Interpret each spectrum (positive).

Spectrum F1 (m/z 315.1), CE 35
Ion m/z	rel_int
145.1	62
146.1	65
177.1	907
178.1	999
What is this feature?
Best ion formula, uncertain: C18H20NO4+. The selected precursor is its M+1 isotope peak. Confidence 0.79. Elutes at 25.6 min.

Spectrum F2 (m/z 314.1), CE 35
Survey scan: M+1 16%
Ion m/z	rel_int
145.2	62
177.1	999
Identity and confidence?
Best ion formula, uncertain: C18H20NO4+. This scan alone may not settle the call. Elutes at 25.6 min.

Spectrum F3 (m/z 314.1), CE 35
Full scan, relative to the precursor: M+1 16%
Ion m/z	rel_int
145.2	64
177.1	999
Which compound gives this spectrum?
Best ion formula, uncertain: C18H20NO4+. This scan alone may not settle the call. Elutes at 25.6 min.

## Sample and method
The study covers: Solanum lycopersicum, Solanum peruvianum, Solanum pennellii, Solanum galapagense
Acquired on: LTQ-FT (Thermo Fisher Scientific)
Run details: organism: Solanum peruvianum; tissue: fruit; cultivar: LA3858
Project: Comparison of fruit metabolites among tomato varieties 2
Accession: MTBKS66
